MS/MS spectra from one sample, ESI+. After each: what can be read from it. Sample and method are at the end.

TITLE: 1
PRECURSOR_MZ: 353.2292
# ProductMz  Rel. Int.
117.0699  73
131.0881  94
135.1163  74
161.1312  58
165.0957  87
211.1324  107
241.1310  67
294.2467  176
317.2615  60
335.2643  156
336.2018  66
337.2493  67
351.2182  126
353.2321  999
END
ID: Tentative composition C20H33O5+. This scan alone may not settle the call. Observed at 4.5 min.

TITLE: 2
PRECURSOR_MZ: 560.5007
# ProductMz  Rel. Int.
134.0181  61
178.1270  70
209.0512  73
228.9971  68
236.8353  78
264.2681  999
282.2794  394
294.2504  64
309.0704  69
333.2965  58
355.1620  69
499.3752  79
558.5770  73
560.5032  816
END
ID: Likely the lipid Cer 34:1;O2 (C34H67NO3, [M+Na]+). Another ion of the same compound would help confirm this. Observed at 10.5 min.

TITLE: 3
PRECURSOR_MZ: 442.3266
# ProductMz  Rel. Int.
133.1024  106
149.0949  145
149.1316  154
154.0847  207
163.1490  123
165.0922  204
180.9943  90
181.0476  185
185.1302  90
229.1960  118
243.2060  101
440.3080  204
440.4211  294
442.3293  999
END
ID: Tentative composition C26H45NNaO3+. Another ion of the same compound would help confirm this. Observed at 8.2 min.

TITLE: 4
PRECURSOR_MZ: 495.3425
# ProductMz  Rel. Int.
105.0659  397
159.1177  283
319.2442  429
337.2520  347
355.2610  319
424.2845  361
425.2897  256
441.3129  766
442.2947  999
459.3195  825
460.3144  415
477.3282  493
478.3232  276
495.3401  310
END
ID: Mass differences fit H2O to 477.3282, 2 H2O to 459.3195, 3 H2O to 441.3129. Peaks explained: 477.3282 C27H45N2O5+, 459.3195 C27H43N2O4+, 442.2947 C27H40NO4+, 441.3129 C27H41N2O3+, 424.2845 C27H38NO3+, 105.0659 C3H9N2O2+. Likely formula C27H46N2O6 ([M+H]+, ion C27H47N2O6+). Class: Steroids and steroid derivatives. Observed at 3.9 min.
Structure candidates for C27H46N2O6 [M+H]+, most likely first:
  CC(CCC(=O)NC(CO)C(N)=O)C1CCC2C3C(O)C(O)C4CC(O)CCC4(C)C3CCC12C (in silico), p=8%
  CC(CCC(=O)NC(CN)C(=O)O)C1CCC2C3C(O)C(O)C4CC(O)CCC4(C)C3CCC12C (in silico), p=5%
  other, p=87%

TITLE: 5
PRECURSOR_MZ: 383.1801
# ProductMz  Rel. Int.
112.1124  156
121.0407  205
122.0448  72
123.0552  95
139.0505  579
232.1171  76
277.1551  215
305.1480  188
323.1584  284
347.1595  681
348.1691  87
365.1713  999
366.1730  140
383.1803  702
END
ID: Mass differences fit H2O to 365.1713, 2 H2O to 347.1595, C2H4O2 to 323.1584. Assigned ions: 365.1713 C18H25N2O6+, 347.1595 C18H23N2O5+, 323.1584 C16H23N2O5+, 277.1551 C15H21N2O3+, 139.0505 C6H7N2O2+, 121.0407 C6H5N2O+. Likely formula C18H26N2O7 ([M+H]+, ion C18H27N2O7+). Observed at 3.1 min.

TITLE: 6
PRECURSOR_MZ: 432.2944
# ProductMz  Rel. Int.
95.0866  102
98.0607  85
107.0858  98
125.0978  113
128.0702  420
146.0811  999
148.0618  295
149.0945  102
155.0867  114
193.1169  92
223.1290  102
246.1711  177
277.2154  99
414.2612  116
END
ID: Tentative composition C22H42NO7+. This scan alone may not settle the call. Observed at 4.2 min.

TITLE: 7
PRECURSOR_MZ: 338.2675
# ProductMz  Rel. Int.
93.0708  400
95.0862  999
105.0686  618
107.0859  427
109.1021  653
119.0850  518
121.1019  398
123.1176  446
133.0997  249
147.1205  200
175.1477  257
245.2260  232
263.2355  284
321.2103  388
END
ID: Mass differences fit C2H5NO2 to 263.2355. Tentative composition C20H36NO3+. This scan alone may not settle the call. Observed at 7.1 min.

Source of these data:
Source: Mus musculus
MS platform: impact
Sample metadata: method: C18 RP-UHPLC, Bruker Maxis Impact, positive ESI; material: caecum tissue; health: healthy; extract: methanol-water (1:1)
Data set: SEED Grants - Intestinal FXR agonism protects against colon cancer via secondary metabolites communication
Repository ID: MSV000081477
